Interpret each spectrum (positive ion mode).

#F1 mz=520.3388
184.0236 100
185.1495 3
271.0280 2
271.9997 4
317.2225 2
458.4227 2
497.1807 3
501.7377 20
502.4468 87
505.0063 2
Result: Ion formula probably C26H51NO7P+. A better scan would help confirm this. Some main peaks are unassigned, so the spectrum may be mixed. The spectrum may be mixed. RT 4896 s. Energy setting: 35.

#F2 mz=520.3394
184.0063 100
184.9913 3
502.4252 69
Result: Ion formula probably C26H51NO7P+. Likely class: Glycerophospholipids. A better scan would help confirm this. The spectrum may be mixed. RT 4897 s. Energy setting: 35.

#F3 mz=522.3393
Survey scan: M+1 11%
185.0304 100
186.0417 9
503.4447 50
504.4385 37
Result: Ion formula probably C26H51NO7P+. What was isolated is the M+2 isotope of that ion. RT 4904 s. Energy setting: 35.

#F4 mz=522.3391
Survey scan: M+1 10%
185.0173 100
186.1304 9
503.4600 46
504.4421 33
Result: Ion formula probably C26H51NO7P+. What was isolated is the M+2 isotope of that ion. RT 4906 s. Energy setting: 35.

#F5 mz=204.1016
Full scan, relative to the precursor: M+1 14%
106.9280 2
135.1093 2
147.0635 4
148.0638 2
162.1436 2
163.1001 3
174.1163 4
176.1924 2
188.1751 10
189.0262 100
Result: Ion formula probably C12H14NO2+. Some main peaks are unassigned, so the spectrum may be mixed. RT 4908 s. Energy setting: 35.

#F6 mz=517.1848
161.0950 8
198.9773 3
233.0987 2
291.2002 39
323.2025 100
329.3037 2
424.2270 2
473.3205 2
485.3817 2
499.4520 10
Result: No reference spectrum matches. Formula: undetermined. The spectrum may be mixed. RT 4929 s. Energy setting: 35.

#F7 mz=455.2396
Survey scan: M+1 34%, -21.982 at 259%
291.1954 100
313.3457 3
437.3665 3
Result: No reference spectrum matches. Tentative formulas, best first: C25H36NaO6+ 0.10. RT 4942 s. Energy setting: 35.

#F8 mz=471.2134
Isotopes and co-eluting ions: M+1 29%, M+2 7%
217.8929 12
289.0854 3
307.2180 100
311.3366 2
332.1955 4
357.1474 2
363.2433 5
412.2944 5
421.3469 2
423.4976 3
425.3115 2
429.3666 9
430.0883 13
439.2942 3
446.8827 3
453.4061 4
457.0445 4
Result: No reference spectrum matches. Tentative formulas, best first: C25H31N2O7+ 0.11. RT 4947 s. Energy setting: 35.

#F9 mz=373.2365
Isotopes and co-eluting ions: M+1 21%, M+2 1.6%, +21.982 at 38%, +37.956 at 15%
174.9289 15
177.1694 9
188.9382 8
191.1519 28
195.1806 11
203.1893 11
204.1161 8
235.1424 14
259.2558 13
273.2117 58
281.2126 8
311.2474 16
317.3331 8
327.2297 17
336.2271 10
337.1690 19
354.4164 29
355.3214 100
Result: Ion formula probably C23H33O4+. This ion alone may not settle the call. Some main peaks are unassigned, so the spectrum may be mixed. RT 4967 s. Energy setting: 35.

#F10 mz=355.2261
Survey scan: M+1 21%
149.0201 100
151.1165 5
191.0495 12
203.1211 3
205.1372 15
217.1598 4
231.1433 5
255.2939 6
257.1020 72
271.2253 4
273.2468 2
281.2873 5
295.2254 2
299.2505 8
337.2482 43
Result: Ion formula probably C23H31O3+. A better scan would help confirm this. Some main peaks are unassigned, so the spectrum may be mixed. RT 4968 s. Energy setting: 35.

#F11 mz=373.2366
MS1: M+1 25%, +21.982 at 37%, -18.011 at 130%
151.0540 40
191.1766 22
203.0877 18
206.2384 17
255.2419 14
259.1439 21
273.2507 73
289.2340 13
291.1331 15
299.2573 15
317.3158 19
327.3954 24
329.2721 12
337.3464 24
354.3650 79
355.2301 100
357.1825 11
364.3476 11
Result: Ion formula probably C23H33O4+. This ion alone may not settle the call. Some main peaks are unassigned, so the spectrum may be mixed. RT 4968 s. Energy setting: 35.

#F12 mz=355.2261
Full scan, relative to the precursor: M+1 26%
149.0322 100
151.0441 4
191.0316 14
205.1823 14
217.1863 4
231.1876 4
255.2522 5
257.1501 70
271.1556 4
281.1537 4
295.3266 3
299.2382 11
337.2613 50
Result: Ion formula probably C23H31O3+. A better scan would help confirm this. Some main peaks are unassigned, so the spectrum may be mixed. RT 4970 s. Energy setting: 35.

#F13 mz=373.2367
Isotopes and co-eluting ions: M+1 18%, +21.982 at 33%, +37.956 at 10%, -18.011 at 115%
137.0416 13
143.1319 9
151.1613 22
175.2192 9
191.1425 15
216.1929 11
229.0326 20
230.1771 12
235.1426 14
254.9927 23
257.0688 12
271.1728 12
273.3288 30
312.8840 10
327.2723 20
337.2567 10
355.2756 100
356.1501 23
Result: Ion formula probably C23H33O4+. This ion alone may not settle the call. Some main peaks are unassigned, so the spectrum may be mixed. RT 4970 s. Energy setting: 35.

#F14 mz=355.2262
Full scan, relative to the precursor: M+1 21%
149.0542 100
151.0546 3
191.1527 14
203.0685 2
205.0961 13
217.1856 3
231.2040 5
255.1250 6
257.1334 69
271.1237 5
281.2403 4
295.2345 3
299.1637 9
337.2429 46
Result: Ion formula probably C23H31O3+. A better scan would help confirm this. Some main peaks are unassigned, so the spectrum may be mixed. RT 4971 s. Energy setting: 35.

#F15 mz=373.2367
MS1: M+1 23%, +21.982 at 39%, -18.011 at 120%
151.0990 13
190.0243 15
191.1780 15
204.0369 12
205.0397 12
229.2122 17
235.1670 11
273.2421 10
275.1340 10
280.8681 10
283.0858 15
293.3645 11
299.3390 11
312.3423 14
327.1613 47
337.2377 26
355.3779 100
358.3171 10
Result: Ion formula probably C23H33O4+. This ion alone may not settle the call. Some main peaks are unassigned, so the spectrum may be mixed. RT 4972 s. Energy setting: 35.

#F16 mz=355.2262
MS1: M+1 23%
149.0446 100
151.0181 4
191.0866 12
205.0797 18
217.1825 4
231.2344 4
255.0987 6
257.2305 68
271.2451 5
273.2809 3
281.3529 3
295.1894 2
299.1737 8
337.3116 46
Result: Ion formula probably C23H31O3+. A better scan would help confirm this. Some main peaks are unassigned, so the spectrum may be mixed. RT 4973 s. Energy setting: 35.

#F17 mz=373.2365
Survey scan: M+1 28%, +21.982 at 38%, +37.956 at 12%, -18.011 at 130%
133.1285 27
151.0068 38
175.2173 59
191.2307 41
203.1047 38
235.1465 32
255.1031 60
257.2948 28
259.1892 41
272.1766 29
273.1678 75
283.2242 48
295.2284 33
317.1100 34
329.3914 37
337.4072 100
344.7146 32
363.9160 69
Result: Ion formula probably C23H33O4+. This ion alone may not settle the call. Some main peaks are unassigned, so the spectrum may be mixed. RT 4973 s. Energy setting: 35.

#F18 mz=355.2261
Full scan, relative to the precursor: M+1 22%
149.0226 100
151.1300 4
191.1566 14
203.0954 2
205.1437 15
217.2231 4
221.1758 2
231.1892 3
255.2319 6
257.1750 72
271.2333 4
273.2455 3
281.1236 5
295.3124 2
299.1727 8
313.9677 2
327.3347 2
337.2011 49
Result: Ion formula probably C23H31O3+. A better scan would help confirm this. Some main peaks are unassigned, so the spectrum may be mixed. RT 4975 s. Energy setting: 35.

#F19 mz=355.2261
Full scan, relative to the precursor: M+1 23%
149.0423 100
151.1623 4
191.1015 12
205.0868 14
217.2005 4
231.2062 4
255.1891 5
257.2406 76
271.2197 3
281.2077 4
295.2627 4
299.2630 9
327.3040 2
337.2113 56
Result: Ion formula probably C23H31O3+. A better scan would help confirm this. Some main peaks are unassigned, so the spectrum may be mixed. RT 4976 s. Energy setting: 35.

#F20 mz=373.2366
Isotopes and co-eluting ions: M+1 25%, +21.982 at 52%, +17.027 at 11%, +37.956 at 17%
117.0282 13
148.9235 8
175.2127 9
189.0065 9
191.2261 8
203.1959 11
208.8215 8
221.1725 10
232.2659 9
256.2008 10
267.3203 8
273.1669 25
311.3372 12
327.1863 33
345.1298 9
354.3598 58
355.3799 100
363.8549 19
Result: Ion formula probably C23H33O4+. This ion alone may not settle the call. Some main peaks are unassigned, so the spectrum may be mixed. RT 4977 s. Energy setting: 35.

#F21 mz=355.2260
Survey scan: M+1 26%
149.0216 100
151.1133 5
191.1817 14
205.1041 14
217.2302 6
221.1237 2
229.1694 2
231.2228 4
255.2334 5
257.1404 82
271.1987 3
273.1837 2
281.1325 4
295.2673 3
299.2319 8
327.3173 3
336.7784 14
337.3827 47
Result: Ion formula probably C23H31O3+. A better scan would help confirm this. Some main peaks are unassigned, so the spectrum may be mixed. RT 4978 s. Energy setting: 35.

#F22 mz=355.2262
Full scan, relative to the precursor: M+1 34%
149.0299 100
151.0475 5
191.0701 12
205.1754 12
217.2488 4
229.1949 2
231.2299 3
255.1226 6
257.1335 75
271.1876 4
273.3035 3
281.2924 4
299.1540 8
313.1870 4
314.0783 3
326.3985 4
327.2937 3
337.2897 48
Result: Ion formula probably C23H31O3+. A better scan would help confirm this. Some main peaks are unassigned, so the spectrum may be mixed. RT 4980 s. Energy setting: 35.

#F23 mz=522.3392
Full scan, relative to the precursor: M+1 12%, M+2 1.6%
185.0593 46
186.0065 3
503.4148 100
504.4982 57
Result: Ion formula probably C26H51NO7P+. What was isolated is the M+2 isotope of that ion. RT 4986 s. Energy setting: 35.

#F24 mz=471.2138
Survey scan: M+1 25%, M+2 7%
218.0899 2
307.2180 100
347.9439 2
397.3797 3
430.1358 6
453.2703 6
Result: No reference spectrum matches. Tentative formulas, best first: C23H36O8P+ 0.26; C25H31N2O7+ 0.08. RT 5009 s. Energy setting: 35.

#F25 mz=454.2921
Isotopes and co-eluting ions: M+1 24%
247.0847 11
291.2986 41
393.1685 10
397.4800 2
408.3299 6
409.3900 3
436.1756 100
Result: Ion formula probably C21H45NO7P+. A better scan would help confirm this. Some main peaks are unassigned, so the spectrum may be mixed. RT 5030 s. Energy setting: 35.

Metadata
Listed for the study as a whole: Petroselinum crispum, blank sample
Mass spectrometer: LTQ-FT (Thermo Fisher Scientific)
This injection: treatment: cultivation shelf grown, 15N labeled; organism: Petroselinum crispum; cultivar: Paramount
Study: LC-MS analysis of parsley
